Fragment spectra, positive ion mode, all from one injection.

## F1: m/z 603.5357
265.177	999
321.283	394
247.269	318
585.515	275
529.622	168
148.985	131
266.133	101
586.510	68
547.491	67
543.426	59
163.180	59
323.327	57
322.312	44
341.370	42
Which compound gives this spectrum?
Ion formula probably C39H71O4+. Some main peaks are unassigned, so the spectrum may be mixed. Eluted at 2823 s.

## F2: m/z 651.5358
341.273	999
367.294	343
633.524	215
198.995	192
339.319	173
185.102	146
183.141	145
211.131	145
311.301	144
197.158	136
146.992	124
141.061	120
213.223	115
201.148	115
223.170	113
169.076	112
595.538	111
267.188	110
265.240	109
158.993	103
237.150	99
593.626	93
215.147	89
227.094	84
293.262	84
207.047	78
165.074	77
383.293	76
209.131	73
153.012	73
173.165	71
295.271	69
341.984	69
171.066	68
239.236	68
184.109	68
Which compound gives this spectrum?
Mass differences fit H2O to 633.524. Composition C43H71O4+; not identified further. This scan alone may not settle the call. Some main peaks are unassigned, so the spectrum may be mixed. Eluted at 2829 s.

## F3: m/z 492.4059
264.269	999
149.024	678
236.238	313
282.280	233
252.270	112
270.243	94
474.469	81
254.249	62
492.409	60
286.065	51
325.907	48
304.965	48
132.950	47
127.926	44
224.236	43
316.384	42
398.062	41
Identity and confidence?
Ion formula probably C30H54NO4+. This scan alone may not settle the call. (p = 0.73). Eluted at 2835 s.

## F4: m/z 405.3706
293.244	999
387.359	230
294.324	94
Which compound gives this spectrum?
Mass differences fit H2O to 387.359. Candidate ion formulas, none certain: C22H49N2O4+ 0.21. Eluted at 2851 s.

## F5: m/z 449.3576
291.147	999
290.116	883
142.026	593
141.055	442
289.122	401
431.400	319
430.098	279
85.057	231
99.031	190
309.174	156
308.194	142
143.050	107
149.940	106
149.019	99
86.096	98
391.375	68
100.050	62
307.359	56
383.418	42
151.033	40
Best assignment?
Small ions: 141.055 C7H9O3+, 100.050 C3H6N3O+. Eluted at 2852 s.

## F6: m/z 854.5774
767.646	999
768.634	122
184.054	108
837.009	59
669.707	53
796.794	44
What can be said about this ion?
Ion formula probably C43H85NO13P+. Another ion of the same compound would help confirm this. Some main peaks are unassigned, so the spectrum may be mixed. Eluted at 2855 s.

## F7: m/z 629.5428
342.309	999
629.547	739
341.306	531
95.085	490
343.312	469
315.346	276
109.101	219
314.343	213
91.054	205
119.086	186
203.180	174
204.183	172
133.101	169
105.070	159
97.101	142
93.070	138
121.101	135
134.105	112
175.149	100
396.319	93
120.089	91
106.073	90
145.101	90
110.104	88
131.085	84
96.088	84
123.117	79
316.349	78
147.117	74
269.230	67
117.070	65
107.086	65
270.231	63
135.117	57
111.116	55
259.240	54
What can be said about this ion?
Ion formula probably C41H71O4+. What was isolated is the M+2 isotope of that ion. (p = 0.54). Eluted at 2879 s.

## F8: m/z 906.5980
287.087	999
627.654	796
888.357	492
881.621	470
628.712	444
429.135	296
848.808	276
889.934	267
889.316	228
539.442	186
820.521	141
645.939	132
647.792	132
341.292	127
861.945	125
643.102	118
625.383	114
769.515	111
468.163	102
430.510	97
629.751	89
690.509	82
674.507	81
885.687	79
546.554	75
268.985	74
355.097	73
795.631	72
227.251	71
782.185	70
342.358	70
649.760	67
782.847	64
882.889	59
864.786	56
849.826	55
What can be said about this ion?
Ion formula probably C47H87NO13P+. What was isolated is the M+2 isotope of that ion. Eluted at 2884 s.

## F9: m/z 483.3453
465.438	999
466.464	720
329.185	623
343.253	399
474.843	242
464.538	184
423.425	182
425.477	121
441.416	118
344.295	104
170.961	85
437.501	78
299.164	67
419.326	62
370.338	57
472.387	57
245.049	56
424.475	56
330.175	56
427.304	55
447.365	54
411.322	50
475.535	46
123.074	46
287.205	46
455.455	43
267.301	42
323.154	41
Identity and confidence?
Composition C29H48NaO4+; not identified further. Another ion of the same compound would help confirm this. Eluted at 2890 s.

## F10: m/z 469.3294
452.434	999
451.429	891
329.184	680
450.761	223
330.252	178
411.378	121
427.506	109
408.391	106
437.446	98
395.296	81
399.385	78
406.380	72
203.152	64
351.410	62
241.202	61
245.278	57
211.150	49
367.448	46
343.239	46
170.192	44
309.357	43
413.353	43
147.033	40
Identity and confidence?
Ion formula probably C28H46NaO4+. Another ion of the same compound would help confirm this. Eluted at 2900 s.

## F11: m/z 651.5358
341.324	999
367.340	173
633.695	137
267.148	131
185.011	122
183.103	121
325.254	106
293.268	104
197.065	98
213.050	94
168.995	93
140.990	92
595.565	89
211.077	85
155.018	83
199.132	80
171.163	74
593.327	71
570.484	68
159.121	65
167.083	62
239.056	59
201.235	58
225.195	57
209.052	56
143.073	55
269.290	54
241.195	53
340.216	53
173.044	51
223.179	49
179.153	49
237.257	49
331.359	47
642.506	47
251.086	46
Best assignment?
Composition C43H71O4+; not identified further. This scan alone may not settle the call. Some main peaks are unassigned, so the spectrum may be mixed. Eluted at 2911 s.

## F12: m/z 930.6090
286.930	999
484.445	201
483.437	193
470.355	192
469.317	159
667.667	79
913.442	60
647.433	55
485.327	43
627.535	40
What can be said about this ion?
Peaks explained: 627.535 C41H71O4+, 485.327 C30H45O5+, 469.317 C26H45O7+. Ion formula probably C49H89NO13P+. (p = 0.51). Eluted at 2920 s.

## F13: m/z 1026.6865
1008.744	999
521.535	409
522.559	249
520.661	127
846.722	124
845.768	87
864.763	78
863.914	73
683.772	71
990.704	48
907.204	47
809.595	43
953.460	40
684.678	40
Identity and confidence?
Ion formula probably C52H98NO18+. What was isolated is the M+2 isotope of that ion. Eluted at 2937 s.

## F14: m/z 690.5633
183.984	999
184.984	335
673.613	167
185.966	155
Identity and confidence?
Likely inorganic or metal-containing ion. (p = 0.65). Eluted at 2955 s.

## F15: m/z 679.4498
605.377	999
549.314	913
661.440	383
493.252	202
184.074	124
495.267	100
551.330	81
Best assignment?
Mass differences fit H2O to 661.440. Candidate ion formulas, none certain: C32H63N4O11+ 0.13. Eluted at 2983 s.

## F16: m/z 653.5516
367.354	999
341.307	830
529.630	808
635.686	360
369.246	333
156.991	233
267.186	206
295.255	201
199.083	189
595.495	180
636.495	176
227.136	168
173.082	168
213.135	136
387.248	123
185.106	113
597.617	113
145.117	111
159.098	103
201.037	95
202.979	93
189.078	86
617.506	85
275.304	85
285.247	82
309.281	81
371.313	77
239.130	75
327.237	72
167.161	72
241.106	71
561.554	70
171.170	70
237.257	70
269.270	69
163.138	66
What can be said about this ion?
Composition C43H73O4+; not identified further. This scan alone may not settle the call. Some main peaks are unassigned, so the spectrum may be mixed. Eluted at 2987 s.

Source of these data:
Organism or sample type: Homo sapiens
Acquired on: LTQ Orbitrap Velos
Material: primary lung fibroblasts
Method: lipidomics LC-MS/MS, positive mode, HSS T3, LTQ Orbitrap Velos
Treatment: mock infection (no virus)
Time: 12 h
Title: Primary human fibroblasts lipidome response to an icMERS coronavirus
